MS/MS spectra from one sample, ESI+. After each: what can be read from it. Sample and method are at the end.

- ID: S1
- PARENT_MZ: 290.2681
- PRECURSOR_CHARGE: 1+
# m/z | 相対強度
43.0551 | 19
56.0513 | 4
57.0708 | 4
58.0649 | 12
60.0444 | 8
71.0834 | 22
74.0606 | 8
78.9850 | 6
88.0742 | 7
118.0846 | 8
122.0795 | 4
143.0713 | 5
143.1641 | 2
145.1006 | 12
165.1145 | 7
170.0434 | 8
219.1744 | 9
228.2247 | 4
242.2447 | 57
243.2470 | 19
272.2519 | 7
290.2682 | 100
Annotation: Ion C16H36NO3+, likely [M+H]+ of C16H35NO3; structure open. Retention time: 138.1 min.

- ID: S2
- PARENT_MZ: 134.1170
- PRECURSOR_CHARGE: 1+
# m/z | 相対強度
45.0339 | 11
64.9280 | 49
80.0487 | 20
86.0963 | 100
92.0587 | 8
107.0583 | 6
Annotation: Tentative composition C6H16NO2+. This spectrum alone may not be enough to confirm it. (p = 0.83). Retention time: 138.6 min.
Annotated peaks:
- 45.0339 C2H5O+
- 86.0963 C5H12N+

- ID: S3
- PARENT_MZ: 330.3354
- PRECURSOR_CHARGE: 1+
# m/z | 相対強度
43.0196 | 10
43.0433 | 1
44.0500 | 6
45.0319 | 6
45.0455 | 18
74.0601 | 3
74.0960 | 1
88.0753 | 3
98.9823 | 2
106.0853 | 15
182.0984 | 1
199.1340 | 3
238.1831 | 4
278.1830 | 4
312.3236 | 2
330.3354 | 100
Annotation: Tentative composition C20H44NO2+. Retention time: 138.6 min.

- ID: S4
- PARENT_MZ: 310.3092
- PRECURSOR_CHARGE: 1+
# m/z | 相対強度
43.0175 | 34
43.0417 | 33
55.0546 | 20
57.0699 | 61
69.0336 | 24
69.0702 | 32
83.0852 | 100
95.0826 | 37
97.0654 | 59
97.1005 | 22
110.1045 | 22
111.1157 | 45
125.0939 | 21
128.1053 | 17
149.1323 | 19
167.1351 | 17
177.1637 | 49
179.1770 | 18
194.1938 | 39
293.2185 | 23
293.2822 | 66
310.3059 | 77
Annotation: Mass differences fit NH3 to 293.2822. Tentative formulas, best first: C20H40NO+, score 0.67. The first would be C20H39NO as [M+H]+. If C20H40NO+: main product ions: 293.2822 C20H37O+, 149.1323 C11H17+, 111.1157 C8H15+, 97.1005 C7H13+, 97.0654 C6H9O+, 83.0852 C6H11+, 69.0702 C5H9+, 69.0336 C4H5O+, 57.0699 C4H9+, 55.0546 C4H7+, 43.0175 C2H3O+. Retention time: 138.6 min.

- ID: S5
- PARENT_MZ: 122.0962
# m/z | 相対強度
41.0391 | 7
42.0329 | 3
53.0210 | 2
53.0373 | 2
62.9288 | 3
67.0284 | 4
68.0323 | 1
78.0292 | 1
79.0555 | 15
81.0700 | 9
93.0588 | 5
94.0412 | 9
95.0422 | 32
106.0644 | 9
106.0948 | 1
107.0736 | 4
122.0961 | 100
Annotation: Ion C8H12N+, likely [M+H]+ of C8H11N; structure open. Retention time: 138.6 min.

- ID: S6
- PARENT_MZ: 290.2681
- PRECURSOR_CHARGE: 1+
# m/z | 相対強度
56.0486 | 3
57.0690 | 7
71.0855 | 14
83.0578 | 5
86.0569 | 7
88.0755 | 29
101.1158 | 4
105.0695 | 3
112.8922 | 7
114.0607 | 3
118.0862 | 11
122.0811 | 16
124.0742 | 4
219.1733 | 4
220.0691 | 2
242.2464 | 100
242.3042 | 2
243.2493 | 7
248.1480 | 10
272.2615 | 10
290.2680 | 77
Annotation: Ion C16H36NO3+, likely [M+H]+ of C16H35NO3; structure open. Class: Organonitrogen compounds. (p = 0.78). Retention time: 138.7 min.
Structure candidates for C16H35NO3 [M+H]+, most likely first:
- N,N-bis(2-hydroxyethyl)dodecan-1-amine oxide, CCCCCCCCCCCC[N+]([O-])(CCO)CCO: 0.30
- none of these: 0.70
Annotated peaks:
- 57.0690 C4H9+
- 71.0855 C5H11+
- 88.0755 C4H10NO+
- 118.0862 C5H12NO2+
- 122.0811 C4H12NO3+
- 242.2464 C15H32NO+
- 290.2680 C16H36NO3+ precursor

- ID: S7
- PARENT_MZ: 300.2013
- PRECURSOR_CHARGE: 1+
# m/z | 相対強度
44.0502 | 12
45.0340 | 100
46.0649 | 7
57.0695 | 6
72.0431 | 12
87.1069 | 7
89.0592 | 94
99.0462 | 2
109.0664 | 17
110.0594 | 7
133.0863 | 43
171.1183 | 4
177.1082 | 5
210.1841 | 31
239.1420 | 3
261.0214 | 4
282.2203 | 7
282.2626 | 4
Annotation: Likely Hexaethylene glycol, OCCOCCOCCOCCOCCOCCO (C12H26O7, [M+NH4]+). (p = 0.87). Retention time: 139.0 min.
Structure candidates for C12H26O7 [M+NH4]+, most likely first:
- Hexaethylene glycol, OCCOCCOCCOCCOCCOCCO: 0.87
- none of these: 0.13
Annotated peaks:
- 45.0340 C2H5O+
- 57.0695 C4H9+
- 89.0592 C4H9O2+
- 133.0863 C6H13O3+

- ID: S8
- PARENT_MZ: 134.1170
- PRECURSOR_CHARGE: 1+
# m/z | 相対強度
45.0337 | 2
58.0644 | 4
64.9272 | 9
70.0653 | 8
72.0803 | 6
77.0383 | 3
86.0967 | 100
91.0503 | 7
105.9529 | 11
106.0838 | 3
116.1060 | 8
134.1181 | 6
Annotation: Ion C6H16NO2+, likely [M+H]+ of C6H15NO2; structure open. (p = 0.89). Retention time: 139.2 min.
Annotated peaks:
- 58.0644 C3H8N+
- 70.0653 C4H8N+
- 72.0803 C4H10N+
- 86.0967 C5H12N+
- 116.1060 C6H14NO+
- 134.1181 C6H16NO2+ precursor

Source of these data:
Organism or sample type: Homo sapiens
Instrument: 6545 Q-TOF LC/MS
Dataset: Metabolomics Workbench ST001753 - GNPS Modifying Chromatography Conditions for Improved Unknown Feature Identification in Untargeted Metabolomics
